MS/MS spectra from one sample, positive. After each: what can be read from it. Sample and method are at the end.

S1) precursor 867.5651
867.5656 : 100 precursor; 639.3557 : 6 C28H56NaO14+; 257.2372 : 7; 256.2347 : 14;
255.2314 : 10 C16H31O2+; 133.0861 : 11; 90.0632 : 4; 89.0597 : 27 C4H9O2+;
87.0442 : 14 C4H7O2+; 71.0858 : 5 C5H11+
Annotation: Tentatively CCCCCCCCCCCCCC(=O)OCCOCCOCCOCCOCCOCCOCCOCCOCCOCCOCCOCCOCCOCCO or a related isomer (C42H84O16, [M+Na]+). This ion alone may not settle the call. RT = 431 s

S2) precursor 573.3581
573.3607 : 100 precursor; 133.0859 : 41; 121.1011 : 25 C9H13+; 117.0546 : 33 C5H9O3+;
95.0855 : 36 C7H11+; 89.0597 : 73 C4H9O2+; 87.0441 : 29 C4H7O2+; 85.1013 : 23 C6H13+;
81.0700 : 35 C6H9+; 71.0858 : 41 C5H11+
Annotation: C28H54NaO10+; most likely C28H54O10 as [M+Na]+. No structure assigned. This scan alone may not settle the call. RT = 433 s

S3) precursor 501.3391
501.3400 : 100 precursor; 305.2469 : 30 C20H33O2+ (C7H16O6 lost); 121.1011 : 32 C9H13+; 109.1011 : 29 C8H13+;
95.0855 : 55 C7H11+; 93.0698 : 29 C7H9+; 89.0597 : 27; 81.0700 : 43 C6H9+;
71.0858 : 29 C5H11+; 67.0545 : 29 C5H7+
Annotation: Ion formula probably C27H49O8+. This ion alone may not settle the call. RT = 433 s

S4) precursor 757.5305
256.2349 : 7; 255.2317 : 100 C16H31O2+; 177.1122 : 2; 133.0859 : 10;
95.0855 : 2; 89.0597 : 20 C4H9O2+; 87.0441 : 3; 81.0700 : 1;
71.0858 : 2; 57.0703 : 2
Annotation: Likely CCCCCCCCCCCCCC(=O)OCCOCCOCCOCCOCCOCCOCCOCCOCCOCCOCCOCCO or a close isomer (C38H76O14, [M+H]+). RT = 434 s.
Ranked candidates for C38H76O14 [M+H]+: 0.73 CCCCCCCCCCCCCC(=O)OCCOCCOCCOCCOCCOCCOCCOCCOCCOCCOCCOCCO; 0.27 not listed

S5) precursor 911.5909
911.5935 : 100 precursor; 257.2373 : 16; 256.2350 : 36; 255.2322 : 26 C16H31O2+;
133.0860 : 37; 107.0856 : 13 C8H11+; 89.0597 : 68 C4H9O2+; 87.0440 : 30 C4H7O2+;
79.0544 : 13 C6H7+; 71.0858 : 12 C5H11+
Annotation: Likely CCCCCCCCCCCCCC(=O)OCCOCCOCCOCCOCCOCCOCCOCCOCCOCCOCCOCCOCCOCCOCCO or a close isomer (C44H88O17, [M+Na]+). Class: Fatty Acyls. This ion alone may not settle the call. RT = 430 s

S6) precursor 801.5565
256.2349 : 7; 255.2316 : 100 C16H31O2+; 177.1121 : 3; 133.0858 : 13;
95.0855 : 2; 89.0597 : 24 C4H9O2+; 87.0441 : 4 C4H7O2+; 81.0700 : 1;
71.0858 : 2; 57.0703 : 2
Annotation: Likely CCCCCCCCCCCCCC(=O)OCCOCCOCCOCCOCCOCCOCCOCCOCCOCCOCCOCCOCCO or a close isomer (C40H80O15, [M+H]+). RT = 433 s.
Ranked candidates for C40H80O15 [M+H]+: 0.75 CCCCCCCCCCCCCC(=O)OCCOCCOCCOCCOCCOCCOCCOCCOCCOCCOCCOCCOCCO; 0.25 not listed

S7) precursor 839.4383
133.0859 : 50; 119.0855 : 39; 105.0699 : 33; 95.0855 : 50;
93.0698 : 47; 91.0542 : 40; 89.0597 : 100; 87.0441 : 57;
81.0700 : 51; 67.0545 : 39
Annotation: Low-mass fragments fit 119.0855 C9H11+, 105.0699 C8H9+, 95.0855 C7H11+, 93.0698 C7H9+, 91.0542 C7H7+, 89.0597 C4H9O2+, 87.0441 C4H7O2+, 81.0700 C6H9+, 67.0545 C5H7+. RT = 431 s

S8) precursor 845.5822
256.2349 : 7; 255.2317 : 100 C16H31O2+; 177.1124 : 6 C8H17O4+; 133.0859 : 23;
107.0855 : 7 C8H11+; 95.0855 : 7 C7H11+; 93.0700 : 5 C7H9+; 89.0597 : 46 C4H9O2+;
87.0441 : 14 C4H7O2+; 81.0700 : 8 C6H9+
Annotation: Tentatively CCCCCCCCCCCCCC(=O)OCCOCCOCCOCCOCCOCCOCCOCCOCCOCCOCCOCCOCCOCCO or a related isomer (C42H84O16, [M+H]+). This scan alone may not settle the call. RT = 433 s.
Ranked candidates for C42H84O16 [M+H]+: 0.56 CCCCCCCCCCCCCC(=O)OCCOCCOCCOCCOCCOCCOCCOCCOCCOCCOCCOCCOCCOCCO; 0.44 not listed

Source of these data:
Organism: Homo sapiens
Instrument: Q Exactive
Study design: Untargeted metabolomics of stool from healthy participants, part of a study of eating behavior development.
Extract: ethanol-water (9:1)
Clinical group: healthy
Material: stool
Method: C18 RP-UHPLC, Q Exactive, positive mode
Title: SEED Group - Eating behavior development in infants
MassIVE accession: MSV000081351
